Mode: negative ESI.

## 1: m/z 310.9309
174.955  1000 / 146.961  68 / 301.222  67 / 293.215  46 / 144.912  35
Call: Likely inorganic or metal-containing ion. (p = 0.80) The spectrum may be mixed. RT = 1311 s Energy setting: 25.

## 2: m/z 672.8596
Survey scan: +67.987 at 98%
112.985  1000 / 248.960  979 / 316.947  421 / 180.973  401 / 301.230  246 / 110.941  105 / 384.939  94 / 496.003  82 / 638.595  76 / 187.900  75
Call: Likely inorganic or metal-containing ion. (p = 0.80). RT = 1244 s Energy setting: 25.

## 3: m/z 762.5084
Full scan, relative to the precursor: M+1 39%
327.232  1000 "C22H31O2-" / 255.233  980 "C16H31O2-" / 762.510  577 "precursor" / 283.242  356 "C21H31-" / 168.050  239 / 110.941  238 / 413.845  232 / 144.901  215 / 301.196  208 "C23H25-" / 143.083  192
Call: Likely the lipid PE 38:6 (C43H74NO8P, [M-H]-). This scan alone may not settle the call. (p = 0.76). RT = 1312 s Energy setting: 25.

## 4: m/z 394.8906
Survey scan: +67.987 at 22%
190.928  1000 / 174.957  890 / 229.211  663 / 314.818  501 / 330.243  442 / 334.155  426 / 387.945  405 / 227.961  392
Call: Likely inorganic or metal-containing ion. (p = 0.65). RT = 1288 s Energy setting: 25.

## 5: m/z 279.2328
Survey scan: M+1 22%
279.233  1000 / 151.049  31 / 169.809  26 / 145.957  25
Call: Tentative composition C18H31O2-. This scan alone may not settle the call. RT = 1271 s Energy setting: 25.

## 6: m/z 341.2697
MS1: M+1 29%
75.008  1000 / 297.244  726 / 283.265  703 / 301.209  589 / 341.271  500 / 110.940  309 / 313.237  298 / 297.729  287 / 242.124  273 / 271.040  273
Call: Tentative composition C20H37O4-. This scan alone may not settle the call. RT = 1294 s Energy setting: 25.

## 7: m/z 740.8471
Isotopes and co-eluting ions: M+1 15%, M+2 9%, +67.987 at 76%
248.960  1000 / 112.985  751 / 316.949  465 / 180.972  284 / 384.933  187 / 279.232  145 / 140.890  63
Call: Likely salt cluster ion: C11H11O22Na9K-. (p = 0.82). RT = 1244 s Energy setting: 25.

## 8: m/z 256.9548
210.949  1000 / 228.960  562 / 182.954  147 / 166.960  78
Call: Likely inorganic or metal-containing ion. (p = 0.80) The spectrum may be mixed. RT = 1297 s Energy setting: 25.

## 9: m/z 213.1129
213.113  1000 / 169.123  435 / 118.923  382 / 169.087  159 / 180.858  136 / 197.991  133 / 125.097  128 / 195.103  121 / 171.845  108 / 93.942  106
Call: Tentative composition C11H17O4-. The spectrum may be mixed. RT = 1304 s Energy setting: 25.

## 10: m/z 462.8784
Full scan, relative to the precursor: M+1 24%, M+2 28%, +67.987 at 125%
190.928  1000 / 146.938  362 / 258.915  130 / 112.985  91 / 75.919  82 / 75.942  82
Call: Likely inorganic or metal-containing ion. (p = 0.80). RT = 1240 s Energy setting: 25.

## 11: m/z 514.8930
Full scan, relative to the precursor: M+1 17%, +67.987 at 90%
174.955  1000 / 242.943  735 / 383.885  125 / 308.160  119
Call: Likely inorganic or metal-containing ion. (p = 0.65). RT = 1257 s Energy setting: 25.

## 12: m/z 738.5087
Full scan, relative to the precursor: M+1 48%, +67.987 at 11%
303.233  1000 "C20H31O2-" / 255.232  439 "C16H31O2-" / 301.234  307 / 738.507  257 "precursor" / 142.873  130 / 110.959  119 / 612.640  113 / 654.803  110 / 197.250  110 / 279.713  108
Call: C41H73NO8P-; most likely C41H74NO8P as [M-H]-. No structure assigned. This scan alone may not settle the call. (p = 0.93). RT = 1254 s Energy setting: 25.

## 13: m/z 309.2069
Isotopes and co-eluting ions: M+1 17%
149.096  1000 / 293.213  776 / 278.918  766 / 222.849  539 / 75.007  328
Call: Tentative composition C18H29O4-. This scan alone may not settle the call. RT = 1207 s Energy setting: 25.

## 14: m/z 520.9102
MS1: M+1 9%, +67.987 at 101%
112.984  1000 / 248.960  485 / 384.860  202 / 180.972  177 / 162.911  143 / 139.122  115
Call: Likely inorganic or metal-containing ion. (p = 0.80). RT = 1270 s Energy setting: 25.

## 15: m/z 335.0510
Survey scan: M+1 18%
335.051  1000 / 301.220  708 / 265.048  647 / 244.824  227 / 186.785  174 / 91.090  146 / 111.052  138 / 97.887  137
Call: Composition C15H9F6O2-; not identified further. This scan alone may not settle the call. RT = 1223 s Energy setting: 25.

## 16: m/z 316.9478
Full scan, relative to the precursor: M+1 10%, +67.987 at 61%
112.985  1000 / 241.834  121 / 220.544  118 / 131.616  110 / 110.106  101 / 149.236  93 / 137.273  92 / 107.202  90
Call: Likely inorganic or metal-containing ion. This scan alone may not settle the call. (p = 0.78). RT = 1303 s Energy setting: 25.

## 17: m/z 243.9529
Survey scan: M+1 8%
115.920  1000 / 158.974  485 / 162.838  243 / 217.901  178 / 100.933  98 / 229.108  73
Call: Likely inorganic or metal-containing ion. (p = 0.80). RT = 1213 s Energy setting: 25.

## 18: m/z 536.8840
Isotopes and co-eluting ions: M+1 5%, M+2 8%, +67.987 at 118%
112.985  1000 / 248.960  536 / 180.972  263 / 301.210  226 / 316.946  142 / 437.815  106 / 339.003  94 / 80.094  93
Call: Likely inorganic or metal-containing ion. (p = 0.80). RT = 1244 s Energy setting: 25.

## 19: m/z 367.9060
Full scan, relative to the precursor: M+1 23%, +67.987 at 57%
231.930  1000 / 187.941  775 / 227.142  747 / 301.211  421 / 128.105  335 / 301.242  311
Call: Likely inorganic or metal-containing ion. (p = 0.80). RT = 1324 s Energy setting: 25.

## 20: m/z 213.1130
213.113  1000 "precursor" / 169.123  424 "C10H17O2- (CO2 lost)" / 118.923  309 / 151.112  206 "C10H15O- (CH2O3 lost)" / 197.991  193 / 169.086  141 "C9H13O3- (C2H4O lost)" / 110.943  108 / 180.856  102
Call: Tentative composition C11H17O4-. (p = 0.80) The spectrum may be mixed. RT = 1332 s Energy setting: 25.

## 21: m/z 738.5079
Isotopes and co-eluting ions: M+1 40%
303.233  1000 "C20H31O2-" / 301.231  496 / 738.511  419 "precursor" / 255.232  349 "C16H31O2-" / 352.400  236 / 226.098  232 / 191.179  206
Call: A weak lead: PE 36:4, C41H74NO8P, [M-H]-. (p = 0.69). RT = 1311 s Energy setting: 25.

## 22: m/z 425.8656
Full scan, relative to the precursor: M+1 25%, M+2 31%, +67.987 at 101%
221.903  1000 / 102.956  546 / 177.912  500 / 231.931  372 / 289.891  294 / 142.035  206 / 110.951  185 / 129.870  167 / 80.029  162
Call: Likely inorganic or metal-containing ion. (p = 0.80). RT = 1225 s Energy setting: 25.

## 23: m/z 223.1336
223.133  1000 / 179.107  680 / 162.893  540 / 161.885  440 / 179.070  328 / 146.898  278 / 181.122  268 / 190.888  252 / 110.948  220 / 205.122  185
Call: Precursor loses C2H2O to 181.122. The spectrum may be mixed. RT = 1274 s Energy setting: 25.

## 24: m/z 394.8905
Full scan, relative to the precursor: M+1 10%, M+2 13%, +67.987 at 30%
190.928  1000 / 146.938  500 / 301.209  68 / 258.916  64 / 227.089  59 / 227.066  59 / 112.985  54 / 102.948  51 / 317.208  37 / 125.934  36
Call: Likely inorganic or metal-containing ion. (p = 0.80). RT = 1241 s Energy setting: 25.

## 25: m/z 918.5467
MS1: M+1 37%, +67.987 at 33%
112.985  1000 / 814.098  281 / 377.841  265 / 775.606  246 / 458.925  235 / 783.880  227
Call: Tentative composition C48H82NNaO12P-. This ion alone may not settle the call. Much of the strong signal is not assigned to this ion. RT = 1259 s Energy setting: 25.

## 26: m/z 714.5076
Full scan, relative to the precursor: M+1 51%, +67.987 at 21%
279.233  1000 "C18H31O2-" / 339.347  317 / 424.302  287 / 158.945  278
Call: Likely the lipid PE 34:2 (C39H74NO8P, [M-H]-). (p = 0.75). RT = 1321 s Energy setting: 25.

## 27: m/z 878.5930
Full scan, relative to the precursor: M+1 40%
327.232  1000 "C22H31O2-" / 228.014  865 "C8H6NO7-" / 818.559  624 / 301.219  604 / 467.356  472 "C34H45N-•" / 641.253  468 / 252.286  416
Call: Composition C49H85NO10P-; not identified further. This scan alone may not settle the call. (p = 0.92). RT = 1305 s Energy setting: 25.

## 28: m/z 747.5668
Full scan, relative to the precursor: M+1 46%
687.545  1000 "C38H76N2O6P- (C2H4O2 lost)" / 301.221  187 / 290.290  145 / 189.163  120 / 428.041  119 / 234.861  118 / 410.148  115
Call: A weak lead: PE-Cer 36:1;O2, C38H77N2O6P, [M+CH3COO]-. (p = 0.59). RT = 1305 s Energy setting: 25.

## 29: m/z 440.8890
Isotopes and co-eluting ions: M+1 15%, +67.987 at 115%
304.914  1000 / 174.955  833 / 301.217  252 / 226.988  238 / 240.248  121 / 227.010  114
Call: Likely inorganic or metal-containing ion. This scan alone may not settle the call. (p = 0.78). RT = 1301 s Energy setting: 25.

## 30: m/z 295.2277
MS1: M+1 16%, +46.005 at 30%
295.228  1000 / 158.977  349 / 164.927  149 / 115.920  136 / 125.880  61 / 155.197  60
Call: Likely inorganic or metal-containing ion. This scan alone may not settle the call. (p = 0.78). RT = 1322 s Energy setting: 25.

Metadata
Source: Mus musculus
Instrument: Thermo Q Exactive Plus Orbitrap
Sample: treatment: 24 h fasting then N-acetylcysteine; time: 3 h NAC; genotype: wild type; material: liver; method: negative mode, reversed phase C18; chromatography: Reversed phase; ACQUITY UPLC CSH C18 (100 x 2.1mm,1.7um)
Title: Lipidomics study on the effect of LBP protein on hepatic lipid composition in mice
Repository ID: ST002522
